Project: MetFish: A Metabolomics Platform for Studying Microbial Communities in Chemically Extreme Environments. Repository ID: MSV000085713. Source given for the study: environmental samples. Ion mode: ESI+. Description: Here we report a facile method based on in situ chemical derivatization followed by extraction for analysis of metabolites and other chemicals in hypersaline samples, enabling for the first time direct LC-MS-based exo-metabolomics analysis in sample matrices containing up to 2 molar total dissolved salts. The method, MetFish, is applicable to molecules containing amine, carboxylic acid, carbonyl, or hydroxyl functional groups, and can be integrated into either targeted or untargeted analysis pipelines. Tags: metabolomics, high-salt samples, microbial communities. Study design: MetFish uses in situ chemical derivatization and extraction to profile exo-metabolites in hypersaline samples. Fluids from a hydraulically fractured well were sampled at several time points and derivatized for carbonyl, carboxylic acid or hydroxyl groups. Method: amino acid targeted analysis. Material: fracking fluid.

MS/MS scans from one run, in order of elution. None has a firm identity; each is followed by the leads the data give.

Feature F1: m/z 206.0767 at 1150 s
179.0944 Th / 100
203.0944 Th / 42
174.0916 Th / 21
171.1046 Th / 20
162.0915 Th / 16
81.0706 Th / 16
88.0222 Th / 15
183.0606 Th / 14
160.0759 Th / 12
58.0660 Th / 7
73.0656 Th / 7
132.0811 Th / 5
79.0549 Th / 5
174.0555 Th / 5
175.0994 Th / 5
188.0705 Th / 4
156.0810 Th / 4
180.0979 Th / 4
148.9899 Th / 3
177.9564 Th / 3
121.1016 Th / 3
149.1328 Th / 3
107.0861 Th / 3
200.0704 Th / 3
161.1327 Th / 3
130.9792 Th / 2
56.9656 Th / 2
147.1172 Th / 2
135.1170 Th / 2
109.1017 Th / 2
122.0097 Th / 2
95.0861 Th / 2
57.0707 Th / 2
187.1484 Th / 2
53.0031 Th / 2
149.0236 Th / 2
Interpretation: By mass alone: 132.0811 C9H10N+, 79.0549 C6H7+. No formula scored well. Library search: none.

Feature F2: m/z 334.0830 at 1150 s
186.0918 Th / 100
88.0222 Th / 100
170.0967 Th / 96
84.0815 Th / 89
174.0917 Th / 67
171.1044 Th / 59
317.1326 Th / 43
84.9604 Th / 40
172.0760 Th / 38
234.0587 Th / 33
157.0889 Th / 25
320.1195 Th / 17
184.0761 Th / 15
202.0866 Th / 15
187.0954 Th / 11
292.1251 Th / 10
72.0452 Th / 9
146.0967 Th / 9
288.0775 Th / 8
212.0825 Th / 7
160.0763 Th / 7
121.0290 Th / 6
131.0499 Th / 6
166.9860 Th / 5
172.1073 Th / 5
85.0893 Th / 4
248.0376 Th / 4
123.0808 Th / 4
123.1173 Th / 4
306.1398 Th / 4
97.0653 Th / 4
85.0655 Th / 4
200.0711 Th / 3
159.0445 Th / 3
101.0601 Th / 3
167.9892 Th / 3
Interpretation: By mass alone: 146.0967 C10H12N+, 84.0815 C5H10N+, 72.0452 C3H6NO+. Commonly read as 84.0815 (lysine or pipecolate immonium), though other structures fit. No formula scored well. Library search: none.

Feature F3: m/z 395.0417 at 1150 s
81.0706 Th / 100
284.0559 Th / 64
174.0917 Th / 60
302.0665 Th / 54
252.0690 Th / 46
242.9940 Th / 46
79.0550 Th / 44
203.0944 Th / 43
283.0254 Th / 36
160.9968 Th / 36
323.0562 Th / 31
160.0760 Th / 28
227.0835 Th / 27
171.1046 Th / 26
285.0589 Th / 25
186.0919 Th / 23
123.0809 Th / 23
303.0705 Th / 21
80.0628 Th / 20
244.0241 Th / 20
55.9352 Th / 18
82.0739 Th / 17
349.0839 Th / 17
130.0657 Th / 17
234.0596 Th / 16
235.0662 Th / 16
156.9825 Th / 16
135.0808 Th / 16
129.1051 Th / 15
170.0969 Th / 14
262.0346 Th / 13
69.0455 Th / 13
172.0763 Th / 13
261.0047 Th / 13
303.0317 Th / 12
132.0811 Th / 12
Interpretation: By mass alone: 132.0811 C9H10N+, 130.0657 C9H8N+, 123.0809 C8H11O+, 81.0706 C6H9+, 79.0550 C6H7+, 69.0455 C3H5N2+. Commonly read as 130.0657 (indole methylene), though other structures fit. No formula scored well. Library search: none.

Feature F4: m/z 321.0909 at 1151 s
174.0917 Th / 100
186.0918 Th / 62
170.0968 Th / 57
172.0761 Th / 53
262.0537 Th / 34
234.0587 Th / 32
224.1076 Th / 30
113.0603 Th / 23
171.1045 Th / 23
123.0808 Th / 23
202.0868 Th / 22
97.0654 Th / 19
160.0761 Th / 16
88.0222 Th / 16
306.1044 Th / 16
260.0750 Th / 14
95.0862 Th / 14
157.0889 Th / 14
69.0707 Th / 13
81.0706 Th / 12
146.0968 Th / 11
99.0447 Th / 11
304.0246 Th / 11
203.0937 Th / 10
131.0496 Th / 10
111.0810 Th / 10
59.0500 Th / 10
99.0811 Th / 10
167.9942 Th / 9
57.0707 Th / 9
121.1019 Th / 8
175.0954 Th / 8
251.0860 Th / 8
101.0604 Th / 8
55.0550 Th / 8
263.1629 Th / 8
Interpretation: Ranked ion formulas (unconfirmed): C15H17N2O4S+ 0.79. Top candidate: [M+H]+ of C15H16N2O4S. Under C15H17N2O4S+: assigned ions: 262.0537 C13H12NO3S+, 260.0750 C14H14NO2S+, 251.0860 C12H15N2O2S+, 234.0587 C12H12NO2S+, 224.1076 C15H14NO+, 202.0868 C12H12NO2+, 186.0918 C12H12NO+, 172.0761 C11H10NO+, 160.0761 C10H10NO+, 146.0968 C10H12N+, 131.0496 C9H7O+, 123.0808 C8H11O+, 121.1019 C9H13+, 113.0603 C6H9O2+, 111.0810 C7H11O+, 101.0604 C5H9O2+, 99.0811 C6H11O+, 99.0447 C5H7O2+, 97.0654 C6H9O+, 95.0862 C7H11+, 88.0222 C3H6NS+, 81.0706 C6H9+, 69.0707 C5H9+, 59.0500 C3H7O+, 57.0707 C4H9+, 55.0550 C4H7+. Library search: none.

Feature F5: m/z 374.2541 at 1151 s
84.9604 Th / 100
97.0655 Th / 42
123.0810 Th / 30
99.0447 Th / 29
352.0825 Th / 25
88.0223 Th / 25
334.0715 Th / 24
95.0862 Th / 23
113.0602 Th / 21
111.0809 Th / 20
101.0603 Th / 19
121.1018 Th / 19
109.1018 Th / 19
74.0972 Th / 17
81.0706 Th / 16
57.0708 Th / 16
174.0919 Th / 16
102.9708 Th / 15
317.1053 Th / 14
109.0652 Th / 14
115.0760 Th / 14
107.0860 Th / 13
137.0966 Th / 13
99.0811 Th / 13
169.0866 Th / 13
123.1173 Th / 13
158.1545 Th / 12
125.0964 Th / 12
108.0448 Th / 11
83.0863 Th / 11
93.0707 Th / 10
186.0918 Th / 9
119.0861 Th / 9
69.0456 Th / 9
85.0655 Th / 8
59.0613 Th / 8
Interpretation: By mass alone: 158.1545 C9H20NO+, 137.0966 C9H13O+, 123.1173 C9H15+, 123.0810 C8H11O+, 121.1018 C9H13+, 119.0861 C9H11+, 115.0760 C6H11O2+, 113.0602 C6H9O2+, 111.0809 C7H11O+, 109.1018 C8H13+, 109.0652 C7H9O+, 108.0448 C6H6NO+, 107.0860 C8H11+, 101.0603 C5H9O2+, 99.0811 C6H11O+, 99.0447 C5H7O2+, 97.0655 C6H9O+, 95.0862 C7H11+, 93.0707 C7H9+, 85.0655 C5H9O+, 83.0863 C6H11+, 81.0706 C6H9+, 74.0972 C4H12N+, 69.0456 C3H5N2+, 59.0613 C2H7N2+, 57.0708 C4H9+. No formula scored well. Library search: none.

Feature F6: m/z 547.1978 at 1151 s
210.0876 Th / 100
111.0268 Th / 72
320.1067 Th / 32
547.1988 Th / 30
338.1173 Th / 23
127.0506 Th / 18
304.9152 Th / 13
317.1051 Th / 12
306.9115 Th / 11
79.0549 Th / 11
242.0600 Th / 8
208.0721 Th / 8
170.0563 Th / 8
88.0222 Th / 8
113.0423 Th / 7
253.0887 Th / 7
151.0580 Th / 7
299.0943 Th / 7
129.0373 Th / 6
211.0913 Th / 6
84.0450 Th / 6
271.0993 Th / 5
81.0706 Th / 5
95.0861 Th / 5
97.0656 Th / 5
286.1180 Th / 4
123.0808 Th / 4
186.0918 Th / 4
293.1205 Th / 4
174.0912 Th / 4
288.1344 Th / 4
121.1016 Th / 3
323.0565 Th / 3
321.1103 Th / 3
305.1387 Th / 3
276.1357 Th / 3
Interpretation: By mass alone: 170.0563 C6H8N3O3+, 127.0506 C5H7N2O2+, 84.0450 C4H6NO+, 79.0549 C6H7+. Ranked ion formulas (unconfirmed): C24H31N6O7S+ 0.19. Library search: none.

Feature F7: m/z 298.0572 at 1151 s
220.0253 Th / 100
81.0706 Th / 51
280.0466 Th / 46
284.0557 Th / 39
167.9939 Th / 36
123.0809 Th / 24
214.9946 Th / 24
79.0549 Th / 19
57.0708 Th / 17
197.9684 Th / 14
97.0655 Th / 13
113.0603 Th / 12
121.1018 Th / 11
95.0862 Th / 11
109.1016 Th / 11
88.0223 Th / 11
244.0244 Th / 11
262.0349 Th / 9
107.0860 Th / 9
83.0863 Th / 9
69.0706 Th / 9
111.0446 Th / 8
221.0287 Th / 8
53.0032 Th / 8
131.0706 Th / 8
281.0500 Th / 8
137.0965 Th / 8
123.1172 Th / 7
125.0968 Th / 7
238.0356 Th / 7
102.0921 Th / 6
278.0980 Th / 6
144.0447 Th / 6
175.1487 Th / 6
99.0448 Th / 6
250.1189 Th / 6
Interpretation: Precursor loses H2O to 280.0466. Ranked ion formulas (unconfirmed): C12H12NO8+ 0.69; C13H16NO3S2+ 0.18. Top candidate: [M+H]+ of C12H11NO8. Under C12H12NO8+: peaks explained: 280.0466 C12H10NO7+, 262.0349 C12H8NO6+, 238.0356 C10H8NO6+, 220.0253 C10H6NO5+, 144.0447 C9H6NO+, 113.0603 C6H9O2+, 111.0446 C6H7O2+, 99.0448 C5H7O2+, 97.0655 C6H9O+, 81.0706 C6H9+, 79.0549 C6H7+, 53.0032 C3HO+. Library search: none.

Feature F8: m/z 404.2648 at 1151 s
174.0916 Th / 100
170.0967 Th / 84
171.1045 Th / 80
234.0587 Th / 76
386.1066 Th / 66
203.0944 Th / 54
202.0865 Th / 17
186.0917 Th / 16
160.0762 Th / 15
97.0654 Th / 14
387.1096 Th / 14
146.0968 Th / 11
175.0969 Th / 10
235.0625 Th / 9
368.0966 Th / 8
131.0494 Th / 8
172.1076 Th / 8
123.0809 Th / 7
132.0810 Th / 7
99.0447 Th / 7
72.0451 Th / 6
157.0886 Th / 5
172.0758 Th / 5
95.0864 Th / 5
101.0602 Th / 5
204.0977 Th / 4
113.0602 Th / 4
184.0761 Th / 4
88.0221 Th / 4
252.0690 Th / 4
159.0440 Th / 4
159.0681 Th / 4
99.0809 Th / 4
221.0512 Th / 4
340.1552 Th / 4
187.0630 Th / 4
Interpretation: Ranked ion formulas (unconfirmed): C20H38NO7+ 0.54. Under C20H38NO7+: fragment formulas: 202.0865 C12H12NO2+, 186.0917 C12H12NO+, 184.0761 C12H10NO+, 172.0758 C11H10NO+, 160.0762 C10H10NO+, 159.0440 C10H7O2+, 131.0494 C9H7O+, 123.0809 C8H11O+, 113.0602 C6H9O2+, 101.0602 C5H9O2+, 99.0447 C5H7O2+, 97.0654 C6H9O+, 95.0864 C7H11+. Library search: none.

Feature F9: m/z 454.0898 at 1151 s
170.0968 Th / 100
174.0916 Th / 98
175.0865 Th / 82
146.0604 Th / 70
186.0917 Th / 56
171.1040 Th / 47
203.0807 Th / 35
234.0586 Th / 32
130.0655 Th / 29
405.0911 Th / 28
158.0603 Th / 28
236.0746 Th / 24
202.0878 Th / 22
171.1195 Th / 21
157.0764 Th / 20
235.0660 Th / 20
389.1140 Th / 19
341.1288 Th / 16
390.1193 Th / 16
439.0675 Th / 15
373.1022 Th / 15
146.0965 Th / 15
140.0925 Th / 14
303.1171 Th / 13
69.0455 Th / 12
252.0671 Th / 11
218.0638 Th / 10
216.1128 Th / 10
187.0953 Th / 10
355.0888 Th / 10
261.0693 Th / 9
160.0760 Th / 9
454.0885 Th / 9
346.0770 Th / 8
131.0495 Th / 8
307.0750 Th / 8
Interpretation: By mass alone: 157.0764 C10H9N2+, 146.0965 C10H12N+, 130.0655 C9H8N+, 69.0455 C3H5N2+. Commonly read as 130.0655 (indole methylene), though other structures fit. No formula scored well. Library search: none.

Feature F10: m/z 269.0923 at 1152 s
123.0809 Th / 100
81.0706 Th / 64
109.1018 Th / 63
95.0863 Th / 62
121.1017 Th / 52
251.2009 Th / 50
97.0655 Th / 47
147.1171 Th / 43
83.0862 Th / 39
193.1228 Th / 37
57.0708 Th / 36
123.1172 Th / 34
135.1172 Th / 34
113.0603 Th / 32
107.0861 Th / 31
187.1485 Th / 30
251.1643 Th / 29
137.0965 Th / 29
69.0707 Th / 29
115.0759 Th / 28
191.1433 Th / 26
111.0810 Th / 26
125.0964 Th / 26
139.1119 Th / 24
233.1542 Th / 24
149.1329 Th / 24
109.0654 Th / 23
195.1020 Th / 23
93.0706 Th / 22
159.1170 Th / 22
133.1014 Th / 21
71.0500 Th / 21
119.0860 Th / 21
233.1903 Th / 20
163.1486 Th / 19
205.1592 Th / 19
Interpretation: By mass alone: 159.1170 C12H15+, 149.1329 C11H17+, 147.1171 C11H15+, 135.1172 C10H15+, 133.1014 C10H13+, 123.1172 C9H15+, 123.0809 C8H11O+, 121.1017 C9H13+, 119.0860 C9H11+, 115.0759 C6H11O2+, 113.0603 C6H9O2+, 111.0810 C7H11O+, 109.1018 C8H13+, 109.0654 C7H9O+, 107.0861 C8H11+, 97.0655 C6H9O+, 95.0863 C7H11+, 93.0706 C7H9+, 83.0862 C6H11+, 81.0706 C6H9+, 71.0500 C4H7O+, 69.0707 C5H9+, 57.0708 C4H9+. Ranked ion formulas (unconfirmed): C15H13N2O3+ 0.46. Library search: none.

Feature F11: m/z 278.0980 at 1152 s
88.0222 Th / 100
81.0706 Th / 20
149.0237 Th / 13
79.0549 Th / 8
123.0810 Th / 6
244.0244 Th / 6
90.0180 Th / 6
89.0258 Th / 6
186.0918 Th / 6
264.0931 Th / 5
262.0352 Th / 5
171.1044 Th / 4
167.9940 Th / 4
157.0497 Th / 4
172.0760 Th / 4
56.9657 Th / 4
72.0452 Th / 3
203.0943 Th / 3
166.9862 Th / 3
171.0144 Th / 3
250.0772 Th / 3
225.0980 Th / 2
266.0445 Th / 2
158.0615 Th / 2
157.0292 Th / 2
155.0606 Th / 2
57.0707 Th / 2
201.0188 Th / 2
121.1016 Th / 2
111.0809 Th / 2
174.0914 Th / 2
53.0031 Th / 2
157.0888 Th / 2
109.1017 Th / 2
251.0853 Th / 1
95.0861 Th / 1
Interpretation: By mass alone: 123.0810 C8H11O+, 81.0706 C6H9+, 79.0549 C6H7+. Ranked ion formulas (unconfirmed): C11H21NO3PS+ 0.19. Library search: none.

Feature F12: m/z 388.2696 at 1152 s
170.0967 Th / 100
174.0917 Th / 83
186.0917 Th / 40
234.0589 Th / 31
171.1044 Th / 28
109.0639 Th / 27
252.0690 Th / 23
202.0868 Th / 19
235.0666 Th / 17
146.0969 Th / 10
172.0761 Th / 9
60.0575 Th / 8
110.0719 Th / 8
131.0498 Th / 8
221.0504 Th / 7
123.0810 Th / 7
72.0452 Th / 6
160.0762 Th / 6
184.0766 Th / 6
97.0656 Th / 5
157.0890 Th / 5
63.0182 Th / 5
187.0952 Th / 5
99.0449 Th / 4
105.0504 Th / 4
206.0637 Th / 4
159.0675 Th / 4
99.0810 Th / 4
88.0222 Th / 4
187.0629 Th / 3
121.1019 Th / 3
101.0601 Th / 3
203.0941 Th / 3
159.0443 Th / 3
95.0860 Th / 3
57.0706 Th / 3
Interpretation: By mass alone: 146.0969 C10H12N+, 123.0810 C8H11O+, 110.0719 C5H8N3+, 97.0656 C6H9O+, 72.0452 C3H6NO+. Ranked ion formulas (unconfirmed): C20H38NO6+ 0.44. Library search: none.

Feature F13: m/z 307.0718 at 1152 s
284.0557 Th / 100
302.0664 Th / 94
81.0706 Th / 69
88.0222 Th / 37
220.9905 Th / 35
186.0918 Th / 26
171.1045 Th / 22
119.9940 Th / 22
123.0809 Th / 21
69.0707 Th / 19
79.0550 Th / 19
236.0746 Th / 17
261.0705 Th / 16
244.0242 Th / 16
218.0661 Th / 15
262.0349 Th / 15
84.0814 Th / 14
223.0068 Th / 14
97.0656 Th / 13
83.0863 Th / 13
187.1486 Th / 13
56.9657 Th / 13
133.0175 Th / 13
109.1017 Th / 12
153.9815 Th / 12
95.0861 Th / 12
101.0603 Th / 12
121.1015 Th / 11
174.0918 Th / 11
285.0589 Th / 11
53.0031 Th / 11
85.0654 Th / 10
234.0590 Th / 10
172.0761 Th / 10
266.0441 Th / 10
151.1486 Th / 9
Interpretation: By mass alone: 123.0809 C8H11O+, 121.1015 C9H13+, 109.1017 C8H13+, 101.0603 C5H9O2+, 97.0656 C6H9O+, 95.0861 C7H11+, 85.0654 C5H9O+, 84.0814 C5H10N+, 83.0863 C6H11+, 81.0706 C6H9+, 79.0550 C6H7+, 69.0707 C5H9+. No formula scored well. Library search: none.

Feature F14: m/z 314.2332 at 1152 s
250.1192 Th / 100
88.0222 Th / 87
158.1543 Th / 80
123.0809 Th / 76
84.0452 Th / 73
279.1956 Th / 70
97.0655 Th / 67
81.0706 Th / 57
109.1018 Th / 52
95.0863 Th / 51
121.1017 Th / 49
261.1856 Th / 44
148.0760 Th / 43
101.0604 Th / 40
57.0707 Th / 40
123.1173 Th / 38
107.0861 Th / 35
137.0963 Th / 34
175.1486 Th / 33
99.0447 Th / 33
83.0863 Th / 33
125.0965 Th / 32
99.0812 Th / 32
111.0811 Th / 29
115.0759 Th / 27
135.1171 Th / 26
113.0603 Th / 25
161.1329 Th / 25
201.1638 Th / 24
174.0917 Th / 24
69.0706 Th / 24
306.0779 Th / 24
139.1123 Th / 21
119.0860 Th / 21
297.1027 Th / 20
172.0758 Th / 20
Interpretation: Best ion formula, uncertain: C17H32NO4+.
Peak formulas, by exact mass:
57.0707: C4H9+
69.0706: C5H9+
81.0706: C6H9+
83.0863: C6H11+
95.0863: C7H11+
97.0655: C6H9O+
99.0447: C5H7O2+
99.0812: C6H11O+
101.0604: C5H9O2+
107.0861: C8H11+
109.1018: C8H13+
111.0811: C7H11O+
113.0603: C6H9O2+
115.0759: C6H11O2+ (loss of C11H21NO2)
119.0860: C9H11+ (loss of C8H21NO4)
121.1017: C9H13+ (loss of C8H19NO4)
123.0809: C8H11O+ (loss of C9H21NO3)
123.1173: C9H15+ (loss of C8H17NO4)
125.0965: C8H13O+ (loss of C9H19NO3)
135.1171: C10H15+ (loss of C7H17NO4)
137.0963: C9H13O+ (loss of C8H19NO3)
139.1123: C9H15O+ (loss of C8H17NO3)
158.1543: C9H20NO+ (loss of C8H12O3)
161.1329: C12H17+ (loss of C5H15NO4)
261.1856: C17H25O2+ (loss of 2 H2O + NH3)

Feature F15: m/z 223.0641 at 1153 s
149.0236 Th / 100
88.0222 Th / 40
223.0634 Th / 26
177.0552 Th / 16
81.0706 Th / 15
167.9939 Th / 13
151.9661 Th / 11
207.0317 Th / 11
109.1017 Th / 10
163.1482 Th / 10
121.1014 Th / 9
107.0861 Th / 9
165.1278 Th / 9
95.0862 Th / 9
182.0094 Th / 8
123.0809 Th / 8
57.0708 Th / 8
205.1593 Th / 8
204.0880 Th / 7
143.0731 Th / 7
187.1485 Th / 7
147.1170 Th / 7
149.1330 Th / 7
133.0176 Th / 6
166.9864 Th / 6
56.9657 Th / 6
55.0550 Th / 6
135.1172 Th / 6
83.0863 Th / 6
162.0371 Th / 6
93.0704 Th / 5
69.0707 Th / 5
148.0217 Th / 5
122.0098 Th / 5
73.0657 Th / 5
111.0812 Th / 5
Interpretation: By mass alone: 107.0861 C8H11+, 95.0862 C7H11+, 93.0704 C7H9+, 83.0863 C6H11+, 81.0706 C6H9+, 73.0657 C4H9O+, 69.0707 C5H9+, 57.0708 C4H9+, 55.0550 C4H7+. No formula scored well. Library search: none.

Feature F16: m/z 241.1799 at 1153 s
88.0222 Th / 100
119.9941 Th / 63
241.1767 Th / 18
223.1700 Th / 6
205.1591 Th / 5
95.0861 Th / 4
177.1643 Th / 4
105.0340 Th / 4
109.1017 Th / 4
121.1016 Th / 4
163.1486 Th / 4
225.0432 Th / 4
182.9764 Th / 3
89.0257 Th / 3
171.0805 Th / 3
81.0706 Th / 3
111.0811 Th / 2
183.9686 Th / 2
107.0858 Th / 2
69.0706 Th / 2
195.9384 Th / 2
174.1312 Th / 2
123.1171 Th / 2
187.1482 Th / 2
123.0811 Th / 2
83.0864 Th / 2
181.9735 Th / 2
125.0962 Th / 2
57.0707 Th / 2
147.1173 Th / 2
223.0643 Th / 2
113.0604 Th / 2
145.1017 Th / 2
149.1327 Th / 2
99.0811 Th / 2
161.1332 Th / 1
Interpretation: Ion C14H25O3+, likely [M+H]+ of C14H24O3; structure open. Some main peaks are unassigned, so the spectrum may be mixed.
